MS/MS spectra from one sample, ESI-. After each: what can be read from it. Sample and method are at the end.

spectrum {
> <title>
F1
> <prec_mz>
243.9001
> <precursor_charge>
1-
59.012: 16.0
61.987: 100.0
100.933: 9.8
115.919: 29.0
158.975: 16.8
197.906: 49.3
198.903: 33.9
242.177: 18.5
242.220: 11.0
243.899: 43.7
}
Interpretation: Likely inorganic or metal-containing ion. Observed at 846 s. Collision energy 24.

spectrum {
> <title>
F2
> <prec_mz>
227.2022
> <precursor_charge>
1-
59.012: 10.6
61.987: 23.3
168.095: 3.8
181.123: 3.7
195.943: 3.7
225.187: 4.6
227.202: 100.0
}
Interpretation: Best ion formula, uncertain: C14H27O2-. Possibly formed in the source. Observed at 836 s. Collision energy 24.

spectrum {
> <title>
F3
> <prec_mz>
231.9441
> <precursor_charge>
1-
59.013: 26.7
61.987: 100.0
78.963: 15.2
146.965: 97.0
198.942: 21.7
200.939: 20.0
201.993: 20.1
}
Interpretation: Likely inorganic or metal-containing ion. Observed at 855 s. Collision energy 24.

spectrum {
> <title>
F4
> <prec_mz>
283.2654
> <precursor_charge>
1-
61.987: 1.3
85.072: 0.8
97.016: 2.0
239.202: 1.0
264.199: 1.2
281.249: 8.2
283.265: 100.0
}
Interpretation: The ion is C18H35O2-. Observed at 851 s. Collision energy 24.

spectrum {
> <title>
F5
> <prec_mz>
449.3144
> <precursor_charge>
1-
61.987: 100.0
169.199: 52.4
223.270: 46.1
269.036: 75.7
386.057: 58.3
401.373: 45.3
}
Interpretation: Best ion formula, uncertain: C23H45O8-. Possibly formed in the source. Much of the strong signal is not assigned to this ion. Observed at 858 s. Collision energy 24.

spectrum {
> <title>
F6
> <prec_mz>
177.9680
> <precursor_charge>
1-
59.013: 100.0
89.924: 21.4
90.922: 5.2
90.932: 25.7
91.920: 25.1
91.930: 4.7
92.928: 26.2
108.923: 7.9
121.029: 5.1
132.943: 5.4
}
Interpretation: Likely inorganic or metal-containing ion. Observed at 836 s. Collision energy 24.

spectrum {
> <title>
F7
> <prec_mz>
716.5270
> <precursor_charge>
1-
91.128: 14.3
212.982: 20.4 "C4H6O8P-"
215.042: 18.2
235.787: 16.2
253.217: 22.7 "C16H29O2-"
255.234: 86.4 "C16H31O2-"
256.236: 20.2
281.250: 100.0 "C18H33O2-"
419.365: 20.7 "C24H52O3P-"
476.662: 20.5
}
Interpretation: Ion C39H75NO8P-, likely [M-H]- of C39H76NO8P; structure open. Class: Glycerophospholipids. Observed at 846 s. Collision energy 24.

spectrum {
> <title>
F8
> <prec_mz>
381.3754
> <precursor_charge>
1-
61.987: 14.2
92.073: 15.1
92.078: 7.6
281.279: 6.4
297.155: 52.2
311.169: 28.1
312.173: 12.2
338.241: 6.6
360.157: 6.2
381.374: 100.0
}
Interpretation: Best ion formula, uncertain: C25H49O2-. Much of the strong signal is not assigned to this ion. Observed at 848 s. Collision energy 24.

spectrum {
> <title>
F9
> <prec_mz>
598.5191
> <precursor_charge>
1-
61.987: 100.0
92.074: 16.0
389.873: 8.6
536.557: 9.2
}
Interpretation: Likely inorganic or metal-containing ion. Observed at 850 s. Collision energy 24.

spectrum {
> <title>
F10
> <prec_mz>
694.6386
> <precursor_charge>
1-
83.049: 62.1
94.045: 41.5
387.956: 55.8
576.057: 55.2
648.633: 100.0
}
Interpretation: Best ion formula, uncertain: C43H84NO5-. Much of the strong signal is not assigned to this ion. Observed at 838 s. Collision energy 24.

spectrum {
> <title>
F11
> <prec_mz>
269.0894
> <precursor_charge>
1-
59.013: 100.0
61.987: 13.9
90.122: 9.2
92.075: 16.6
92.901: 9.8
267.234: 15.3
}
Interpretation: Formula candidates: C10H13N4O5- (score 0.11, explains 49%). The spectrum may be mixed. Observed at 839 s. Collision energy 24.

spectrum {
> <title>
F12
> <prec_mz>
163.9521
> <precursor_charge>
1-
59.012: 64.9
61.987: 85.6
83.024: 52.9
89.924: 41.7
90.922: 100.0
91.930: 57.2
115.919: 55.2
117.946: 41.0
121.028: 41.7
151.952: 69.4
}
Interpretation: Likely inorganic or metal-containing ion. Observed at 836 s. Collision energy 24.

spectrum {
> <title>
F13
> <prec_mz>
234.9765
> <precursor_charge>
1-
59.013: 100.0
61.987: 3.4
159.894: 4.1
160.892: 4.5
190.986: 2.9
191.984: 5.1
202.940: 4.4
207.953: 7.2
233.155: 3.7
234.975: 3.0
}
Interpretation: Formula candidates: C6H4ClN2O6- (score 0.75, explains 56%). Observed at 852 s. Collision energy 24.

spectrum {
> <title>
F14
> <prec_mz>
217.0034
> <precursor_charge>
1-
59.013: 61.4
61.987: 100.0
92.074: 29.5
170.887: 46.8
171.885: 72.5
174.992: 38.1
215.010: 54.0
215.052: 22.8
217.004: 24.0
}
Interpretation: Neutral losses: C2H2O to 174.992. The spectrum may be mixed. Observed at 842 s. Collision energy 24.

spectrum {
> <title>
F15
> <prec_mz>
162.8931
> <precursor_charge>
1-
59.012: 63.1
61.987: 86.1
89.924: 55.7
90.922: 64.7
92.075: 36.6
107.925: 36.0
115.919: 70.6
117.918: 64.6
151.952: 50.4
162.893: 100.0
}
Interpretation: Likely inorganic or metal-containing ion. Observed at 856 s. Collision energy 24.

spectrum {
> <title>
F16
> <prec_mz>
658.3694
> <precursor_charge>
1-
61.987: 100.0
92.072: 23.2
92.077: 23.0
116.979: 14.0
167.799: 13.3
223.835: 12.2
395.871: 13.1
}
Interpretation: Formula candidates: C33H57NO10P- (score 0.32, explains 68%). Observed at 845 s. Collision energy 24.

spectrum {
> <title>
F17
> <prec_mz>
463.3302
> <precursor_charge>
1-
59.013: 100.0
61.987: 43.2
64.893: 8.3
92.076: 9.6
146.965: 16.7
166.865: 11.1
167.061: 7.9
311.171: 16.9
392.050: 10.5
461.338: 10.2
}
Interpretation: Formula candidates: C25H43N4O4- (score 0.11, explains 54%). Observed at 840 s. Collision energy 24.

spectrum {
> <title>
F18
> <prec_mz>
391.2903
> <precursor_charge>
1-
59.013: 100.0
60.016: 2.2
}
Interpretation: Formula candidates: C21H43O4S- (score 0.30, explains 62%). Observed at 850 s. Collision energy 24.

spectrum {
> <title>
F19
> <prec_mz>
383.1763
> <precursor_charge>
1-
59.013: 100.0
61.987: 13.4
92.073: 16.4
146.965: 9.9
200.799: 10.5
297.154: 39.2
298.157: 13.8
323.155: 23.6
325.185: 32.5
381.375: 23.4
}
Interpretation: Neutral losses: C2H4O2 to 323.155. Formula candidates: C17H27N4O4S- (score 0.11, explains 73%). Observed at 856 s. Collision energy 24.

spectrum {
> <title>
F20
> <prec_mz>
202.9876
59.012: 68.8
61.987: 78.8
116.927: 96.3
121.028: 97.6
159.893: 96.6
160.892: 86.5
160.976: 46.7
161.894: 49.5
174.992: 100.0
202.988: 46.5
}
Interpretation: Likely inorganic or metal-containing ion. A better scan would help confirm this. Observed at 849 s. Collision energy 24.

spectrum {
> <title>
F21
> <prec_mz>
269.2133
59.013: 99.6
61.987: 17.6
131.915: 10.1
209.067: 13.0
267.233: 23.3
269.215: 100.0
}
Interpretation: Formula candidates: C16H29O3- (score 0.45, explains 39%). The spectrum may be mixed. Observed at 856 s. Collision energy 24.

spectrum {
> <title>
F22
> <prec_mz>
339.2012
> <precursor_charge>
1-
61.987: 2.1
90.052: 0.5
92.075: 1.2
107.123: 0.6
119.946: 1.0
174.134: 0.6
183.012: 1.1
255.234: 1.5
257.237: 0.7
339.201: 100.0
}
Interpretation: Best ion formula, uncertain: C19H31O3S-. Observed at 854 s. Collision energy 24.

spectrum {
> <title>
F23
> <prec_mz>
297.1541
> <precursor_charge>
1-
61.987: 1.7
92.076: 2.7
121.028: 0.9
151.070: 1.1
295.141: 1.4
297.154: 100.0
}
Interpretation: The ion is C16H25O3S-. A better scan would help confirm this. Observed at 836 s. Collision energy 24.

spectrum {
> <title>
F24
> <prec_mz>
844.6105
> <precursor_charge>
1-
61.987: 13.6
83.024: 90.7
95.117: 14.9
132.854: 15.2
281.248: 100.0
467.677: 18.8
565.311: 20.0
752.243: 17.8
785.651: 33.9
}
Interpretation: The ion is C46H87NO10P-. Observed at 842 s. Collision energy 24.

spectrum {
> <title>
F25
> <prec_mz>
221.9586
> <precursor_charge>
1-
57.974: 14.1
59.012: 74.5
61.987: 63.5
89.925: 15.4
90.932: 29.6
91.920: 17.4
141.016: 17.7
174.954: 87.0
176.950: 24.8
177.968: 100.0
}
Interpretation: Likely inorganic or metal-containing ion. Observed at 859 s. Collision energy 24.

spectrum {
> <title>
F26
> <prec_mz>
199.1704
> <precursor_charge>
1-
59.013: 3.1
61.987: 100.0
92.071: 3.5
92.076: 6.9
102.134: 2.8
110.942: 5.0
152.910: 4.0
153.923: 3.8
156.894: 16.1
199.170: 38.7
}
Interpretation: Likely inorganic or metal-containing ion. The spectrum may be mixed. Observed at 843 s. Collision energy 24.

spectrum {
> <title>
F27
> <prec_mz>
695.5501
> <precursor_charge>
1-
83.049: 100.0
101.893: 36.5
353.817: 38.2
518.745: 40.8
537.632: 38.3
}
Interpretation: Likely inorganic or metal-containing ion. Observed at 834 s. Collision energy 24.

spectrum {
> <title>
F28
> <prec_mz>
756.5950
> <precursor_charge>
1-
92.075: 98.6
180.058: 43.8
281.250: 100.0 "C18H33O2-"
337.311: 69.5 "C22H41O2-"
456.470: 61.5
469.860: 45.4
486.336: 42.7 "C26H49NO5P-"
514.716: 48.0
597.197: 53.3
697.393: 72.6
}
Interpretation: Probably PE O-38:2, C43H84NO7P, as [M-H]-. A better scan would help confirm this. Observed at 839 s. Collision energy 24.

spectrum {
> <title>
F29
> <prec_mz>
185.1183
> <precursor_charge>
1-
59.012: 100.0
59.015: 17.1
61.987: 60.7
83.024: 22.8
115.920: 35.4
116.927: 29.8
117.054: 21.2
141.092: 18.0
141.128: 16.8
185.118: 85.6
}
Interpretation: No annotation. The spectrum may be mixed. Observed at 836 s. Collision energy 24.

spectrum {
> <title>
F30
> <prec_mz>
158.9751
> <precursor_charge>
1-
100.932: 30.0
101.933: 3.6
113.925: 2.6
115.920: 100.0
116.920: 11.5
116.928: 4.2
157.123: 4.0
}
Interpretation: Likely inorganic or metal-containing ion. Observed at 851 s. Collision energy 24.

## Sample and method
Organism or sample type: Homo sapiens
Mass spectrometer: Thermo Q Exactive Orbitrap
Study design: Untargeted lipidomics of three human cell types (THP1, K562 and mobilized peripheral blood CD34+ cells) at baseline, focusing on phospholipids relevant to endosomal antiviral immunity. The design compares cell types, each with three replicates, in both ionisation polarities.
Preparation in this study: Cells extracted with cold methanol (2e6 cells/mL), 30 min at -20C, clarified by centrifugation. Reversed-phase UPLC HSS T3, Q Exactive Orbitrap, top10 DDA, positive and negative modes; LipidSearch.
Strain: mobilized peripheral blood CD34+ cells
Material: cultured cells
Sample metadata: chromatography: Reversed phase; ACQUITY UPLC HSS T3 (150 x 2.1mm,1.8um); group: mPB-CD34+
Dataset: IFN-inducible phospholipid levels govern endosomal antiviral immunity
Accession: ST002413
